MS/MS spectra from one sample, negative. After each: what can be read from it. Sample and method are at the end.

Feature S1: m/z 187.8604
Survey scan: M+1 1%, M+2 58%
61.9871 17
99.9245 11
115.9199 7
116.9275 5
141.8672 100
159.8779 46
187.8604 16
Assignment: Likely inorganic or metal-containing ion. (p = 0.80). Retention time: 0.9 min. Collision energy 30.

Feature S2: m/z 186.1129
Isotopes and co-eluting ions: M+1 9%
57.9745 2
97.0647 2
123.0802 2
125.0961 76 C8H13O- (loss of CH3NO2)
128.0343 3
139.8717 6
142.1230 3
186.1130 100 C9H16NO3- precursor
Assignment: Tentatively 9-amino-9-oxononanoic acid, NC(=O)CCCCCCCC(=O)O or a related isomer (C9H17NO3, [M-H]-). Class: Fatty Acyls. (p = 0.51). Retention time: 0.9 min. Collision energy 30.
Ranked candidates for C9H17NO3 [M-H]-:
9-amino-9-oxononanoic acid, NC(=O)CCCCCCCC(=O)O, p=36%
8-amino-2-methyl-8-oxooctanoic acid, CC(CCCCCC(N)=O)C(=O)O, p=4%
something else, p=60%

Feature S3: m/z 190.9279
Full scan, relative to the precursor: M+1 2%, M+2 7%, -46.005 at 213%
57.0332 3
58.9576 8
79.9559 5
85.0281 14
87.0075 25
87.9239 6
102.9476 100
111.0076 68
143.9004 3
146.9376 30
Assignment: Likely inorganic or metal-containing ion. (p = 0.80). Retention time: 0.9 min. Collision energy 30.

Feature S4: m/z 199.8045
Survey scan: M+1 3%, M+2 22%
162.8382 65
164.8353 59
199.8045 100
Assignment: Likely inorganic or metal-containing ion. A better scan would help confirm this. (p = 0.78). Retention time: 0.9 min. Collision energy 30.

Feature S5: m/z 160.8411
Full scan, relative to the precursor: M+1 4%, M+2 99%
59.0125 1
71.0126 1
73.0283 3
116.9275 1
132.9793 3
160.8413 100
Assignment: Likely inorganic or metal-containing ion. A better scan would help confirm this. (p = 0.76). Retention time: 0.9 min. Collision energy 30.

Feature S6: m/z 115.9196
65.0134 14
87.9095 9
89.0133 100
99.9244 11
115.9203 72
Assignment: Likely inorganic or metal-containing ion. A better scan would help confirm this. (p = 0.63). Retention time: 1.0 min. Collision energy 30.

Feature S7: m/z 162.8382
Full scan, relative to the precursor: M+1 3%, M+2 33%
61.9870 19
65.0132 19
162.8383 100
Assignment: Likely inorganic or metal-containing ion. A better scan would help confirm this. (p = 0.78). Retention time: 1.0 min. Collision energy 30.

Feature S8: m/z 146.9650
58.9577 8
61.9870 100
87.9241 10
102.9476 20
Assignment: Likely inorganic or metal-containing ion. A better scan would help confirm this. (p = 0.69). Retention time: 1.0 min. Collision energy 30.

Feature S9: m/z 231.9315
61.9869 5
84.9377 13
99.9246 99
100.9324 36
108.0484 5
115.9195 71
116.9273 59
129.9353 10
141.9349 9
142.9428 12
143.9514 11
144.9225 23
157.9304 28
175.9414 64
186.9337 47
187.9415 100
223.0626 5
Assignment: Likely inorganic or metal-containing ion. (p = 0.80). Retention time: 1.0 min. Collision energy 30.

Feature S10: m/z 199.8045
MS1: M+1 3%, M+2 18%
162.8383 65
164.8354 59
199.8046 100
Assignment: Likely inorganic or metal-containing ion. (p = 0.80). Retention time: 1.0 min. Collision energy 30.

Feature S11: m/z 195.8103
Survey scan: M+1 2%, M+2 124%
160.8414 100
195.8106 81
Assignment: Likely inorganic or metal-containing ion. (p = 0.80). Retention time: 1.0 min. Collision energy 30.

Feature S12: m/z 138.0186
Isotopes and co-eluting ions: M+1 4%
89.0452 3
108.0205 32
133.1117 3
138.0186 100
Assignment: Best ion formula, uncertain: C6H4NO3-. A better scan would help confirm this. Retention time: 1.0 min. Collision energy 30.

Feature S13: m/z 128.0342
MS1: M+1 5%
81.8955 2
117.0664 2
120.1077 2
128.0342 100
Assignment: Best ion formula, uncertain: C5H6NO3-. A better scan would help confirm this. Retention time: 1.1 min. Collision energy 30.

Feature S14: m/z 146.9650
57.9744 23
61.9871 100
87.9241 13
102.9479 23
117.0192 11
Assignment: Likely inorganic or metal-containing ion. A better scan would help confirm this. (p = 0.67) The spectrum may be mixed. Retention time: 1.1 min. Collision energy 30.

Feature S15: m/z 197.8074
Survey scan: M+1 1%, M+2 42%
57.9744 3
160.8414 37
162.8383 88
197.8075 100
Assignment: Likely inorganic or metal-containing ion. A better scan would help confirm this. (p = 0.78). Retention time: 1.1 min. Collision energy 30.

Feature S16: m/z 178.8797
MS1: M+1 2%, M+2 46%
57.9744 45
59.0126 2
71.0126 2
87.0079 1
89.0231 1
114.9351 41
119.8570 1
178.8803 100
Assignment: Likely inorganic or metal-containing ion. (p = 0.80). Retention time: 1.1 min. Collision energy 30.

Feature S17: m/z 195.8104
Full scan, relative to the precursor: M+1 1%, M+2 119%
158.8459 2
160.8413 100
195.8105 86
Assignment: Likely inorganic or metal-containing ion. A better scan would help confirm this. (p = 0.78). Retention time: 1.1 min. Collision energy 30.

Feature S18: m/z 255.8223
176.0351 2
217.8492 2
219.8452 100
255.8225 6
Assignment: Likely inorganic or metal-containing ion. A better scan would help confirm this. (p = 0.78). Retention time: 1.1 min. Collision energy 30.

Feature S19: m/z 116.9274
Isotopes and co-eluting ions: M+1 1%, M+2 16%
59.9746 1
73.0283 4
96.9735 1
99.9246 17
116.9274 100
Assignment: Likely inorganic or metal-containing ion. (p = 0.65). Retention time: 1.1 min. Collision energy 30.

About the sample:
Sample origin: Arabidopsis thaliana
MS platform: Thermo Q Exactive HF hybrid Orbitrap
Preparation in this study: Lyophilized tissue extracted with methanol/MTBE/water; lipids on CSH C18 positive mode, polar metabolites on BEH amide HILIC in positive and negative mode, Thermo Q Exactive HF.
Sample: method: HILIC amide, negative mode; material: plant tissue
Data set: Arabidopsis Nit1 knockout metabolomics
